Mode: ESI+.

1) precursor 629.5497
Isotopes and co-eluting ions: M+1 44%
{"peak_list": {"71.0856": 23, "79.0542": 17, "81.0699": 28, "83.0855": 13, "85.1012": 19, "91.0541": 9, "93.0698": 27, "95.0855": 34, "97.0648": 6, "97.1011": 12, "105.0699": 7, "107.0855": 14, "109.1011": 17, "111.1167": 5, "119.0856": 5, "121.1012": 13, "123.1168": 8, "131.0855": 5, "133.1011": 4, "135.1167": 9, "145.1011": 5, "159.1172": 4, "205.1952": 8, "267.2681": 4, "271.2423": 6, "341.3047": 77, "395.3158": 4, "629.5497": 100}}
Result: Best ion formula, uncertain: C41H73O4+. Eluted at 315 s. CE 30.

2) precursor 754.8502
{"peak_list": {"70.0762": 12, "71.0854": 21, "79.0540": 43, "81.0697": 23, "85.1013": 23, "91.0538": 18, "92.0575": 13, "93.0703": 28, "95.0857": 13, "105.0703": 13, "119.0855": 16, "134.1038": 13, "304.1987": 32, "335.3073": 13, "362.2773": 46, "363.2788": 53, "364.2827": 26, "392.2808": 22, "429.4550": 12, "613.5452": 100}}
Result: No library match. Formula: undetermined. By mass alone: 119.0855 C9H11+, 95.0857 C7H11+, 93.0703 C7H9+, 91.0538 C7H7+, 85.1013 C6H13+, 81.0697 C6H9+, 79.0540 C6H7+, 71.0854 C5H11+. Commonly read as 91.0538 (benzyl or tropylium), though other structures fit. Eluted at 322 s. CE 30.

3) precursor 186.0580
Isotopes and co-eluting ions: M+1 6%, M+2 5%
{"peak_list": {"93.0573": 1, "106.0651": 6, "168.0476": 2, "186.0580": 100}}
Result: Best ion formula, uncertain: C8H12NO2S+. The call may need more than this one scan. Eluted at 312 s. CE 30.

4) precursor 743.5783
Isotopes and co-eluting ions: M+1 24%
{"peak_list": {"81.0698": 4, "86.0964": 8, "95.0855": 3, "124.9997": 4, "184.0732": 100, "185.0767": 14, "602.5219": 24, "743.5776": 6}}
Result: Likely the lipid PC O-34:3 (C42H80NO7P, [M+H]+). The selected precursor is its M+1 isotope peak. Eluted at 310 s. CE 30.

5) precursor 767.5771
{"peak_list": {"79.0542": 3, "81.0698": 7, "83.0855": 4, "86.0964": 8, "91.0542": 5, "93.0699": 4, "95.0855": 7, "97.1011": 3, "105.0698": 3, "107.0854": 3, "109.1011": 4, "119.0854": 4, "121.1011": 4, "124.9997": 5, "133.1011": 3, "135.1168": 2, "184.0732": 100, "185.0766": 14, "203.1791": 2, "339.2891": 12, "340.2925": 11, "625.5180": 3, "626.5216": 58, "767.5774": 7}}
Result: Composition C44H81NO7P+; not identified further. Likely class: Glycerophospholipids. The selected precursor is its M+1 isotope peak. The spectrum may be mixed. Eluted at 303 s. CE 30.

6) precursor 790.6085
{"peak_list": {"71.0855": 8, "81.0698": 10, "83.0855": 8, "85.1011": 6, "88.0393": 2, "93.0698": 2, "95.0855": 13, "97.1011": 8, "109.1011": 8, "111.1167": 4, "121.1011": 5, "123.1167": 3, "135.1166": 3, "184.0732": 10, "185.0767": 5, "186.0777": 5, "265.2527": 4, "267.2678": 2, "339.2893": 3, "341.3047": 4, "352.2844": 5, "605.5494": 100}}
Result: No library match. Formula: undetermined. By mass alone: 109.1011 C8H13+, 97.1011 C7H13+, 95.0855 C7H11+, 85.1011 C6H13+, 83.0855 C6H11+, 81.0698 C6H9+, 71.0855 C5H11+. The spectrum may be mixed. Eluted at 327 s. CE 30.

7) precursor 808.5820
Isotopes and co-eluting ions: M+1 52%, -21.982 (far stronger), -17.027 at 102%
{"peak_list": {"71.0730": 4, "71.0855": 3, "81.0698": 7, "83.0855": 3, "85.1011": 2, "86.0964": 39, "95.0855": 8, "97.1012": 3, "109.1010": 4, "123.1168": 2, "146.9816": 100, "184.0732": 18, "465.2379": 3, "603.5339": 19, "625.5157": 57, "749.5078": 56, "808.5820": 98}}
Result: Main product ions: 749.5078 C41H75NaO8P+, 146.9816 C2H5NaO4P+, 86.0964 C5H12N+. Likely formula C44H84NO8P ([M+Na]+, ion C44H84NNaO8P+). Likely class: Glycerophospholipids. Eluted at 333 s. CE 30.

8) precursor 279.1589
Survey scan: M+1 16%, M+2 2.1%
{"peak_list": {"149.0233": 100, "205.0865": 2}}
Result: [M+H]+ of C16H22O4; a weak lead is Dibutyl phthalate, CCCCOC(=O)c1ccccc1C(=O)OCCCC or something close to it. Likely class: Benzene and substituted derivatives. Eluted at 303 s. CE 30.
Structure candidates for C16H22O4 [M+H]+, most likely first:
Dibutyl phthalate, CCCCOC(=O)c1ccccc1C(=O)OCCCC (44%)
Diisobutyl phthalate, CC(C)COC(=O)c1ccccc1C(=O)OCC(C)C (6%)
Octyl hydrogen phthalate, CCCCCCCCOC(=O)c1ccccc1C(=O)O (5%)
not listed (45%)

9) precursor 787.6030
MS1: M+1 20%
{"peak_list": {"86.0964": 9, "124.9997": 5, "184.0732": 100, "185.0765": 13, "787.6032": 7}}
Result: Composition C44H85NO8P+; not identified further. Likely class: Glycerophospholipids. The selected precursor is its M+1 isotope peak. Eluted at 324 s. CE 30.

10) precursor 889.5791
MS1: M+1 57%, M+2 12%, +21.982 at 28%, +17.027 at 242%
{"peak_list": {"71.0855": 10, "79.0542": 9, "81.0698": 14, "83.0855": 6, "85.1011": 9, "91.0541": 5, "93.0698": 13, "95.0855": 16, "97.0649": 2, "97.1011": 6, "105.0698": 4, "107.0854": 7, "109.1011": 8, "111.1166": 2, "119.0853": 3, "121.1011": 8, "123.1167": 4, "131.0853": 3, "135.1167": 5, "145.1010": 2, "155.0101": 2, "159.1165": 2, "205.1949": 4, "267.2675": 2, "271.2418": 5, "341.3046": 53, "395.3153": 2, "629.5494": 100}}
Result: Assigned ions: 629.5494 C41H73O4+, 341.3046 C21H41O3+, 95.0855 C7H11+, 81.0698 C6H9+. Tentatively the lipid PI 38:3 (C47H85O13P, [M+H]+). Eluted at 313 s. CE 30.

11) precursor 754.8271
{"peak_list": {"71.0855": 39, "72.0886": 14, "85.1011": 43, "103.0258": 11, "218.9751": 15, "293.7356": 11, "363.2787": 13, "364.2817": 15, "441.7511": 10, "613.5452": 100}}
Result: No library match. Formula: undetermined. By mass alone: 85.1011 C6H13+, 71.0855 C5H11+. Eluted at 323 s. CE 30.

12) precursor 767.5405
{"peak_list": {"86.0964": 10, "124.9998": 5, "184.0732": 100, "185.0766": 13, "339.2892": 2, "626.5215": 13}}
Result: Composition C43H77NO8P+; not identified further. Likely class: Glycerophospholipids. The selected precursor is its M+1 isotope peak. The spectrum may be mixed. Eluted at 305 s. CE 30.

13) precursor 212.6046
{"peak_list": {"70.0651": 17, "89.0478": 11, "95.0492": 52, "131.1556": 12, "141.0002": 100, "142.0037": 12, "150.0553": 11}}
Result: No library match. Formula: undetermined. The spectrum may be mixed. Eluted at 327 s. CE 30.

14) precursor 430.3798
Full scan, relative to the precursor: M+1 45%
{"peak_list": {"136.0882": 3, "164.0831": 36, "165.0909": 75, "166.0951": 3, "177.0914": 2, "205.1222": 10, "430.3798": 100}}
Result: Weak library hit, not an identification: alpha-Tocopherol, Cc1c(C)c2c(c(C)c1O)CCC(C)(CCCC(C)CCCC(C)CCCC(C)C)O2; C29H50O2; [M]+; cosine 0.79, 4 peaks. Formula: undetermined. By mass alone: 165.0909 C10H13O2+. Eluted at 309 s. CE 30.

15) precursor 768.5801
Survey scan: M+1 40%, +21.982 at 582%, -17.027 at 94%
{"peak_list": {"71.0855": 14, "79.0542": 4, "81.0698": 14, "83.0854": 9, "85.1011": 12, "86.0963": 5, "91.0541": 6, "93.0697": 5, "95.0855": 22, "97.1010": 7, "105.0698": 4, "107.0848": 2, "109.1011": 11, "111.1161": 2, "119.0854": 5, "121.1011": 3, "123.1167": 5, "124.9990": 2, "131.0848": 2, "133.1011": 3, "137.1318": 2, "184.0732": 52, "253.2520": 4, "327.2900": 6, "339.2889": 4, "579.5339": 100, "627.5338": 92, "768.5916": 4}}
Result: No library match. Formula: undetermined. By mass alone: 109.1011 C8H13+, 97.1010 C7H13+, 95.0855 C7H11+, 91.0541 C7H7+, 85.1011 C6H13+, 83.0854 C6H11+, 81.0698 C6H9+, 71.0855 C5H11+. Eluted at 327 s. CE 30.

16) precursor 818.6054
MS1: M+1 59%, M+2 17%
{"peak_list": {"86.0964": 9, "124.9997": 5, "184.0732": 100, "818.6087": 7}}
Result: Likely formula C48H84NO7P ([M+H]+, ion C48H85NO7P+). Likely class: Glycerophospholipids. Eluted at 310 s. CE 30.

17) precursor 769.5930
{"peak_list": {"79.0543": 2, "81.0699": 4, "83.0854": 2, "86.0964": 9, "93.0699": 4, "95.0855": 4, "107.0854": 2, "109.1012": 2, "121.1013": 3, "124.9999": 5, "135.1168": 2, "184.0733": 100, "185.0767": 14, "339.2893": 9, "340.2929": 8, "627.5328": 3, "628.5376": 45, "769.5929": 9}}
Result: Likely the lipid LPC 36:4 (C44H82NO7P, [M+H]+). The selected precursor is its M+1 isotope peak. The spectrum may be mixed. Eluted at 332 s. CE 30.

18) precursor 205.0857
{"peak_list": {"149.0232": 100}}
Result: Composition C12H13O3+; not identified further. Eluted at 323 s. CE 30.

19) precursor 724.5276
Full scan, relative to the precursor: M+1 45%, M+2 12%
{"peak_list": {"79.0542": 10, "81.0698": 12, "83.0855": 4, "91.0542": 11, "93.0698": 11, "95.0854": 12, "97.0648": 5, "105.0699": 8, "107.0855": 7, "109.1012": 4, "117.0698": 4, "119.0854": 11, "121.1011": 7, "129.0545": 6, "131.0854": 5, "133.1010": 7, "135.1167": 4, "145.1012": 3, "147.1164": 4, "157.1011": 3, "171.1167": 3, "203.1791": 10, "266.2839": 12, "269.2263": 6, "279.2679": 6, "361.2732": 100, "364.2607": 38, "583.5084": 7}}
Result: Peaks explained: 364.2607 C18H39NO4P+, 361.2732 C23H37O3+. Tentatively the lipid PE O-36:5 (C41H74NO7P, [M+H]+). Eluted at 316 s. CE 30.

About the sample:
Species: Homo sapiens
Instrument: Thermo Q Exactive HF hybrid Orbitrap
Time: 6 days
Treatment: fatty acid supplementation
Method: reversed phase C18, positive mode
Material: iPSC-derived cardiomyocytes
Genotype: HADHA mutant
Mass range: lowmz
Data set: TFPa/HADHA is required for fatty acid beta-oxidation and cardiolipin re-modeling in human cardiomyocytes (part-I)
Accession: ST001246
